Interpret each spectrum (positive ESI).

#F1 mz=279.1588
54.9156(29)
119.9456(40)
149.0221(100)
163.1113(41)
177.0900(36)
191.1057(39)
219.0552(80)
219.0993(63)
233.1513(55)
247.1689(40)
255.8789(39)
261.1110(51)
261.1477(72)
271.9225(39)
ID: Ion formula C16H23O4+; adduct and structure open. It comes off at 14.7 min.

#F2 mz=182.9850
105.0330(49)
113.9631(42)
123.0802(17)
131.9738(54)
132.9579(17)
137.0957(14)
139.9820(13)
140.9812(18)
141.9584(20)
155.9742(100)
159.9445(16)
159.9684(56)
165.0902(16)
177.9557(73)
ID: Reads as inorganic or metal-containing ion. Confidence 0.80. It comes off at 14.6 min.

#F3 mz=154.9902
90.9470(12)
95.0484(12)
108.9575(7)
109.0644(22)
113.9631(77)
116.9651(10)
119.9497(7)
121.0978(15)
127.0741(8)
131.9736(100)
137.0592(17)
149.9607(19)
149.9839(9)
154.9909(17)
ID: Reads as inorganic or metal-containing ion. Confidence 0.80. It comes off at 14.9 min.

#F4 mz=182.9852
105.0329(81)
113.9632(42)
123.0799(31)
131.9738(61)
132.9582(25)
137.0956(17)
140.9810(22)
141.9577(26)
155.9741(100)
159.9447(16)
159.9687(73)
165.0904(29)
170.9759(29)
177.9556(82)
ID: Reads as inorganic or metal-containing ion. Confidence 0.80. It comes off at 14.9 min.

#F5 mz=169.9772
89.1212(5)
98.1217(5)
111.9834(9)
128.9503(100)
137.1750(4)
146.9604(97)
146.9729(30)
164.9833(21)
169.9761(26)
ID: Reads as inorganic or metal-containing ion. Confidence 0.80. It comes off at 14.6 min.

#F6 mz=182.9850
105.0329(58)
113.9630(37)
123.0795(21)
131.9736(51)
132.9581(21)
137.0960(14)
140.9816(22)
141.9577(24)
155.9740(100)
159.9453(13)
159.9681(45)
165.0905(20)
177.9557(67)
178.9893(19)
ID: Reads as inorganic or metal-containing ion. Confidence 0.80. It comes off at 14.7 min.

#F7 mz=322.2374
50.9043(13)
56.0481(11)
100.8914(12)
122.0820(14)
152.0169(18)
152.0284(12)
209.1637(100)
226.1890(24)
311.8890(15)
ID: Tentative composition C19H32NO3+. A better scan would help confirm this. It comes off at 14.6 min.

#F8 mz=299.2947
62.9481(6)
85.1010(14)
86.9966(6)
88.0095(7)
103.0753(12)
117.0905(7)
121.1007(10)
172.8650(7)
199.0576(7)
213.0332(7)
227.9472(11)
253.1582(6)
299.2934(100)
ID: Ion formula C19H39O2+; adduct and structure open. A better scan would help confirm this. It comes off at 15.4 min.

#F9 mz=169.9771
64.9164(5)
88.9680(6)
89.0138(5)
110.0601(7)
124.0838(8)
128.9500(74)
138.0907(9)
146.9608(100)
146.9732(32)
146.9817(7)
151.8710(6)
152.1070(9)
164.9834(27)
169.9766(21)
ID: Reads as inorganic or metal-containing ion. Confidence 0.80. It comes off at 14.7 min.

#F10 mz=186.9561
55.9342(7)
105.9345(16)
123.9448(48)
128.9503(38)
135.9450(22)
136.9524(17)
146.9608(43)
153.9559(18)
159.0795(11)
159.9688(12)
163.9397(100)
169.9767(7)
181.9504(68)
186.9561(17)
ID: Reads as inorganic or metal-containing ion. Confidence 0.80. It comes off at 14.6 min.

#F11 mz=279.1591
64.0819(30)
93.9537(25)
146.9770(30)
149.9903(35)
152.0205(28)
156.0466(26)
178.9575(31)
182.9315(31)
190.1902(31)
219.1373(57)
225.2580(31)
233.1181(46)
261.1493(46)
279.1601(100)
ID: Ion formula C16H23O4+; adduct and structure open. A better scan would help confirm this. It comes off at 15.5 min.

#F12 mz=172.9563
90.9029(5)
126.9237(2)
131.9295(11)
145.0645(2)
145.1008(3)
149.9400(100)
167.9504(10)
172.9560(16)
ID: Reads as inorganic or metal-containing ion. Confidence 0.80. It comes off at 14.6 min.

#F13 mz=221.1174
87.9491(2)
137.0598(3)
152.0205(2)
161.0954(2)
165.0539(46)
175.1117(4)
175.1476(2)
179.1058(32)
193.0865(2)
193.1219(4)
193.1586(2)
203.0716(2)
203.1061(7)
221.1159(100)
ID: Ion C13H17O3+, likely [M+H]+ of C13H16O3; structure open. Confidence 0.79. It comes off at 15.5 min.
Fragment ions: 137.0598: C8H9O2+ loss of C5H8O | 165.0539: C9H9O3+ loss of C4H8 | 175.1117: C12H15O+ loss of CH2O2 | 179.1058: C11H15O2+ loss of C2H2O | 193.1219: C12H17O2+ loss of CO | 203.1061: C13H15O2+ loss of H2O | 221.1159: C13H17O3+ (precursor)

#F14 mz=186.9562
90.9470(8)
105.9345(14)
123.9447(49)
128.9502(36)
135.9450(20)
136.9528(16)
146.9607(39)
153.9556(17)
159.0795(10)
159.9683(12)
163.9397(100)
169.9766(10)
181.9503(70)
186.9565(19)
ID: Reads as inorganic or metal-containing ion. Confidence 0.80. It comes off at 14.8 min.

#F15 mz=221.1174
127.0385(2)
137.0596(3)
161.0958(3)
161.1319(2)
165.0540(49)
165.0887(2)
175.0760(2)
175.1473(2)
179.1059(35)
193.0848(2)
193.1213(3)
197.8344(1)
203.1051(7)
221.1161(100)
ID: Ion C13H17O3+, likely [M+H]+ of C13H16O3; structure open. Confidence 0.79. It comes off at 15.5 min.
Fragment ions: 137.0596: C8H9O2+ loss of C5H8O | 161.0958: C11H13O+ loss of C2H4O2 | 165.0540: C9H9O3+ loss of C4H8 | 179.1059: C11H15O2+ loss of C2H2O | 193.0848: C11H13O3+ loss of C2H4 | 193.1213: C12H17O2+ loss of CO | 203.1051: C13H15O2+ loss of H2O | 221.1161: C13H17O3+ (precursor)

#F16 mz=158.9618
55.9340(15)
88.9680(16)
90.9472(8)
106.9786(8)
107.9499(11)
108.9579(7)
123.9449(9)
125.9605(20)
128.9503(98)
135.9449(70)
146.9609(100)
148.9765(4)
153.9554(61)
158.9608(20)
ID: Reads as inorganic or metal-containing ion. Confidence 0.80. It comes off at 14.5 min.

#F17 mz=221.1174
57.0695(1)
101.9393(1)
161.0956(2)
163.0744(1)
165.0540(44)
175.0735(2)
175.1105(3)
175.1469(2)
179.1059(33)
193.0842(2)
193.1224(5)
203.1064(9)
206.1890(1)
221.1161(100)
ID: Ion C13H17O3+, likely [M+H]+ of C13H16O3; structure open. Confidence 0.80. It comes off at 15.3 min.
Fragment ions: 161.0956: C11H13O+ loss of C2H4O2 | 165.0540: C9H9O3+ loss of C4H8 | 175.1105: C12H15O+ loss of CH2O2 | 179.1059: C11H15O2+ loss of C2H2O | 193.0842: C11H13O3+ loss of C2H4 | 193.1224: C12H17O2+ loss of CO | 203.1064: C13H15O2+ loss of H2O | 221.1161: C13H17O3+ (precursor)

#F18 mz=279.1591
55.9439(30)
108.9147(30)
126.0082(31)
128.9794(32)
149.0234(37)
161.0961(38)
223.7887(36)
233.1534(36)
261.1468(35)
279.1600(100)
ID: Ion C16H23O4+, likely [M+H]+ of C16H22O4; structure open. It comes off at 15.2 min.

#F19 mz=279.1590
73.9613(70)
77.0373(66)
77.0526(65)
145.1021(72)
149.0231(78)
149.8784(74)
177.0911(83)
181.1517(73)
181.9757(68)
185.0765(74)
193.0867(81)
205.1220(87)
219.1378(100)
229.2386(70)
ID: Ion C16H23O4+, likely [M+H]+ of C16H22O4; structure open. It comes off at 14.9 min.

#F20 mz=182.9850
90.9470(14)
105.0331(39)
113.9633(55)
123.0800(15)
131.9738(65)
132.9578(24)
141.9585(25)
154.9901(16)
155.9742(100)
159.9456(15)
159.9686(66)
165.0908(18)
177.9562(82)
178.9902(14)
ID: Reads as inorganic or metal-containing ion. Confidence 0.80. It comes off at 14.4 min.

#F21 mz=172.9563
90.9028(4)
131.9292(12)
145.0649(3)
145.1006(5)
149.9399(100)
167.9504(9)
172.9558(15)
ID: Reads as inorganic or metal-containing ion. Confidence 0.80. It comes off at 14.8 min.

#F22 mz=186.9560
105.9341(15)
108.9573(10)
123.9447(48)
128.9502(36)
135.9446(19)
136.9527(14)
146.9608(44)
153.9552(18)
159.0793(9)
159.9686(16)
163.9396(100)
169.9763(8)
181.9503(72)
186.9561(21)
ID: Reads as inorganic or metal-containing ion. Confidence 0.80. It comes off at 14.5 min.

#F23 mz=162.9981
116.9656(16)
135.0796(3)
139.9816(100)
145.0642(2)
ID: Reads as inorganic or metal-containing ion. Confidence 0.80. It comes off at 14.5 min.

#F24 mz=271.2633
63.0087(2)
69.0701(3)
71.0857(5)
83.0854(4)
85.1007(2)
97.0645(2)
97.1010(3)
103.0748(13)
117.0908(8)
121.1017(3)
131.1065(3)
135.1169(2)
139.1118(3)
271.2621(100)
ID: Ion C17H35O2+, likely [M+H]+ of C17H34O2; structure open. Confidence 0.89. It comes off at 15.3 min.
Fragment ions: 69.0701: C5H9+ | 71.0857: C5H11+ | 83.0854: C6H11+ | 85.1007: C6H13+ | 97.0645: C6H9O+ | 97.1010: C7H13+ | 103.0748: C5H11O2+ | 117.0908: C6H13O2+ | 131.1065: C7H15O2+ | 135.1169: C10H15+ | 139.1118: C9H15O+ | 271.2621: C17H35O2+ (precursor)

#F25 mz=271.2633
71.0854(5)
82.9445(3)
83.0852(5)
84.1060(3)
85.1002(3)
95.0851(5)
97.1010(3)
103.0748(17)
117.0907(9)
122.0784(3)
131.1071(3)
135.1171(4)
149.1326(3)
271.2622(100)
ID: Ion C17H35O2+, likely [M+H]+ of C17H34O2; structure open. Likely class: Fatty Acyls. Confidence 0.88. It comes off at 15.1 min.
Fragment ions: 71.0854: C5H11+ | 83.0852: C6H11+ | 85.1002: C6H13+ | 95.0851: C7H11+ | 97.1010: C7H13+ | 103.0748: C5H11O2+ | 117.0907: C6H13O2+ | 131.1071: C7H15O2+ | 135.1171: C10H15+ | 149.1326: C11H17+ | 271.2622: C17H35O2+ (precursor)
Ranked candidates for C17H34O2 [M+H]+: Methyl hexadecanoate, CCCCCCCCCCCCCCCC(=O)OC: 0.37 | Ethyl pentadecanoate, CCCCCCCCCCCCCCC(=O)OCC: 0.04 | none of these: 0.59

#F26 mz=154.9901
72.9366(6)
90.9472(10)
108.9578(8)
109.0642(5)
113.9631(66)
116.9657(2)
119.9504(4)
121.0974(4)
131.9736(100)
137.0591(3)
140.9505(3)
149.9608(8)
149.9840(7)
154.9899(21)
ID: Reads as inorganic or metal-containing ion. Confidence 0.80. It comes off at 14.4 min.

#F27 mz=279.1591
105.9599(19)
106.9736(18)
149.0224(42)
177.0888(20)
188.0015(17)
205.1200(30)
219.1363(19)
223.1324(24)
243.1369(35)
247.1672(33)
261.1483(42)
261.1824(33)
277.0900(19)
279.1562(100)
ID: Ion formula C16H23O4+; adduct and structure open. It comes off at 15.1 min.

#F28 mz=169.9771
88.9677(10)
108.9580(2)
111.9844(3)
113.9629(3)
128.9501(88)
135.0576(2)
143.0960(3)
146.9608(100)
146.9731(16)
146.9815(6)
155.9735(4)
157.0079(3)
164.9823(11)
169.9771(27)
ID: Reads as inorganic or metal-containing ion. Confidence 0.80. It comes off at 14.4 min.

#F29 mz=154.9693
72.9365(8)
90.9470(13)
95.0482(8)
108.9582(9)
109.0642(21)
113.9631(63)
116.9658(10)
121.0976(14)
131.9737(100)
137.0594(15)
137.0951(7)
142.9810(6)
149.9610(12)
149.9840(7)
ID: Reads as inorganic or metal-containing ion. Confidence 0.80. It comes off at 14.9 min.

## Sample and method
Source given for the study: environmental samples
MS platform: LTQ Orbitrap Elite
Preparation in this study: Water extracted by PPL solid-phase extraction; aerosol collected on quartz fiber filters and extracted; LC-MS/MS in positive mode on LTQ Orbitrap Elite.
Study design: Coastal water and aerosol were sampled near a polluted river mouth and a reference pier to test whether coastal water pollution transfers to the air in sea spray aerosol. Non-targeted LC-MS/MS profiled dissolved organic matter in water and aerosol extracts from several sites.
Setting: pier ocean water
Method: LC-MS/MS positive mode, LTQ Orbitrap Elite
Extract: PPL solid-phase extraction
Site: Imperial Beach
Material: seawater or river water
Latitude and longitude as deposited: 32.58 N, 117.14 W
Study: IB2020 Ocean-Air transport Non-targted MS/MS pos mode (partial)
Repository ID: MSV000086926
